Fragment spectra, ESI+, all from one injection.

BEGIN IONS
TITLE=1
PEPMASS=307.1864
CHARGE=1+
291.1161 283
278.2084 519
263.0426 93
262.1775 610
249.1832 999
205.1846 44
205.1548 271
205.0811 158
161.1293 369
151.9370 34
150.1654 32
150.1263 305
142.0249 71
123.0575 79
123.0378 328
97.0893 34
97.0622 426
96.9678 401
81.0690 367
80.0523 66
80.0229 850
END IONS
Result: Losses from the precursor: C6H10O4 to 161.1293. Small ions: 81.0690 C6H9+. No formula scored well. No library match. It comes off at 17.8 min.

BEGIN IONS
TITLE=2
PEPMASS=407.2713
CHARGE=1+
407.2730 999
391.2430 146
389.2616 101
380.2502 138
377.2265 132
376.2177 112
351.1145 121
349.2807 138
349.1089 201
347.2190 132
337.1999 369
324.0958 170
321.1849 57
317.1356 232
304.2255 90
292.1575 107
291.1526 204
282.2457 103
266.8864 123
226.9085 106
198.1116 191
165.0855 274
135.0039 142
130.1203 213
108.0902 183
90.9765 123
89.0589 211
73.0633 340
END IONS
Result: Losses from the precursor: H2O to 389.2616. Small ions: 89.0589 C4H9O2+. No formula scored well. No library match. It comes off at 17.2 min.

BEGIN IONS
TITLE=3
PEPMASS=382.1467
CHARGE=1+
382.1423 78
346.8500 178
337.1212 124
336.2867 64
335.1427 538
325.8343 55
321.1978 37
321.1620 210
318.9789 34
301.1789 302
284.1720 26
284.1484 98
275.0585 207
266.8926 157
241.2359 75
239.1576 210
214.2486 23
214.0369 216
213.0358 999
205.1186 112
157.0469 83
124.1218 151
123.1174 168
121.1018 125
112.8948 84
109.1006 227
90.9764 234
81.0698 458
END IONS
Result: Small ions: 123.1174 C9H15+, 121.1018 C9H13+, 109.1006 C8H13+, 81.0698 C6H9+. No formula scored well. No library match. It comes off at 17.5 min.

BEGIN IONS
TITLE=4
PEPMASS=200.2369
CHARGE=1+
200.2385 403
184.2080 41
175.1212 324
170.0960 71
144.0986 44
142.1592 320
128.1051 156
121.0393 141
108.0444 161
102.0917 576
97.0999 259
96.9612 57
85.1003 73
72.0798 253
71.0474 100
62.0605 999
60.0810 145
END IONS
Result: Ion formula probably C13H30N+. Some main peaks are unassigned, so the spectrum may be mixed. It comes off at 17.4 min.

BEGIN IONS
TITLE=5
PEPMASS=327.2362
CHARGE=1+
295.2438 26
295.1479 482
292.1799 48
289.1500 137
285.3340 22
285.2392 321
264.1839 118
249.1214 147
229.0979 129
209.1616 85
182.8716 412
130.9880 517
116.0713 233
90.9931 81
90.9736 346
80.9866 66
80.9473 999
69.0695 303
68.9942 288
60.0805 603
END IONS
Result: Small ions: 116.0713 C5H10NO2+, 69.0695 C5H9+, 60.0805 C3H10N+. No formula scored well. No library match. It comes off at 18.5 min.

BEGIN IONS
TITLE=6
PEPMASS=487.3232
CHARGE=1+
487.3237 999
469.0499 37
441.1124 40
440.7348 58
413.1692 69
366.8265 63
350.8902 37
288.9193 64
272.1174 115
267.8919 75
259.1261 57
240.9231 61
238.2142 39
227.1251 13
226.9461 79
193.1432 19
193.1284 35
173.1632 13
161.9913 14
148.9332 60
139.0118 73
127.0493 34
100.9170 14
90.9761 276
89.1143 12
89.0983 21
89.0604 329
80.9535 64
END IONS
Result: Small ions: 127.0493 C5H7N2O2+, 89.0604 C4H9O2+. No formula scored well. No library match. It comes off at 18.2 min.

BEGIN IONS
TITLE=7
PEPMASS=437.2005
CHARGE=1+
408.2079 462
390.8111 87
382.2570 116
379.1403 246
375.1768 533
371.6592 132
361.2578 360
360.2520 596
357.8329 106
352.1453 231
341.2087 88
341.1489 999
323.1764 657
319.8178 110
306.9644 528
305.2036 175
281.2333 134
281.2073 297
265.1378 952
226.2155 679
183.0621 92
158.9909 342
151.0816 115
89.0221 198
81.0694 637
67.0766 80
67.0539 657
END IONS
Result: Small ions: 81.0694 C6H9+, 67.0539 C5H7+. No formula scored well. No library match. It comes off at 17.3 min.

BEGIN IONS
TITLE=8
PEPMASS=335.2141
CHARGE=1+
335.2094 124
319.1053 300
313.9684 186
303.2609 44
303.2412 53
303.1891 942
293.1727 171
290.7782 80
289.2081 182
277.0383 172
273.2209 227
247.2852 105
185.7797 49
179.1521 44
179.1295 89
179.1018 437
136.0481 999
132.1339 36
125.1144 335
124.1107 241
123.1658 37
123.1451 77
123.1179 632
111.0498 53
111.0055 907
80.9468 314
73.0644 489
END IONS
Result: Losses from the precursor: CH4O to 303.1891, CH2O2 to 289.2081. No formula scored well. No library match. It comes off at 17.9 min.

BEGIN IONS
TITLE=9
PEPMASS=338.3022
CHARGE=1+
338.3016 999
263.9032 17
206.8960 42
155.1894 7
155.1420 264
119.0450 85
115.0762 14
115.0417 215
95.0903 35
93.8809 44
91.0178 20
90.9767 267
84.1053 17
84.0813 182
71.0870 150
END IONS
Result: Ion formula probably C19H41NNaO2+. Another ion of the same compound would help confirm this. It comes off at 18.1 min.

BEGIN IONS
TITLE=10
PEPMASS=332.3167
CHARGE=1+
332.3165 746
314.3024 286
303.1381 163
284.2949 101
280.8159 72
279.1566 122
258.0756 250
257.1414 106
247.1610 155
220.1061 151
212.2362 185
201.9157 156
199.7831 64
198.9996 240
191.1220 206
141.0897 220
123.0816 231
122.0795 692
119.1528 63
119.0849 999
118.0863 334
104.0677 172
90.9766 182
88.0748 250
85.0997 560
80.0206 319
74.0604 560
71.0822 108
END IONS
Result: Ion formula probably C19H42NO3+. This scan alone may not settle the call. It comes off at 18.3 min.

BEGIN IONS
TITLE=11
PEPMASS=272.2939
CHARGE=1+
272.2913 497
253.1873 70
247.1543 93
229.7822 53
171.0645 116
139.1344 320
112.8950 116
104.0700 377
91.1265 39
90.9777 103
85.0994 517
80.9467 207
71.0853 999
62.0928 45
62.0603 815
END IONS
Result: Ion formula probably C17H38NO+. This scan alone may not settle the call. Confidence 0.74. It comes off at 18.1 min.
Peak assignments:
62.0603 = C2H8NO+
71.0853 = C5H11+
272.2913 = C17H38NO+ (precursor)

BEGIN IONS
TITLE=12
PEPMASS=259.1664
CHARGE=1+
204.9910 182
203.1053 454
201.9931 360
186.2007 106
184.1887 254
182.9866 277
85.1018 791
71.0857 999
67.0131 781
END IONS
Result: Small ions: 85.1018 C6H13+, 71.0857 C5H11+. No formula scored well. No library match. It comes off at 17.8 min.

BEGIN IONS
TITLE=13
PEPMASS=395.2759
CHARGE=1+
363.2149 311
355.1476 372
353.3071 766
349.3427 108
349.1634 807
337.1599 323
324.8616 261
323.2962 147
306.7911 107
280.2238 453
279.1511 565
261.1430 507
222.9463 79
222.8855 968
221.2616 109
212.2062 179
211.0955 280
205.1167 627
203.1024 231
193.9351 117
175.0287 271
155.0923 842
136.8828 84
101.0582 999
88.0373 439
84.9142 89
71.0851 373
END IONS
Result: Small ions: 155.0923 C6H11N4O+, 71.0851 C5H11+. No formula scored well. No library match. It comes off at 17.1 min.

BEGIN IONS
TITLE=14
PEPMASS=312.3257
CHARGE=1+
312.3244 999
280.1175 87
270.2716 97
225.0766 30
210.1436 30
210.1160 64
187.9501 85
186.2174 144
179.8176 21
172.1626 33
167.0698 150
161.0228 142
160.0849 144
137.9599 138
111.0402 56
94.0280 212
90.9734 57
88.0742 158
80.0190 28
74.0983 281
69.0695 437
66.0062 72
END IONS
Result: Ion formula probably C20H42NO+. It comes off at 17.5 min.

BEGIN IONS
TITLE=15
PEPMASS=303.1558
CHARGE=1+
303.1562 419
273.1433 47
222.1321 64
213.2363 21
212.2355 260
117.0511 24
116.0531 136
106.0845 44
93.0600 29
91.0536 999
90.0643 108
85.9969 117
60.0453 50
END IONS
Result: Ion formula probably C16H24NaO4+. This scan alone may not settle the call. Confidence 0.68. It comes off at 17.8 min.
Peak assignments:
91.0536 = C7H7+
303.1562 = C16H24NaO4+ (precursor)

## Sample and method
Organism or sample type: Homo sapiens
Instrument: 6540 Q-TOF LC/MS
Material: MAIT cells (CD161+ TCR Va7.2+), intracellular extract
Treatment: IL-12/IL-18 cytokines
Time: 16 h
Dataset: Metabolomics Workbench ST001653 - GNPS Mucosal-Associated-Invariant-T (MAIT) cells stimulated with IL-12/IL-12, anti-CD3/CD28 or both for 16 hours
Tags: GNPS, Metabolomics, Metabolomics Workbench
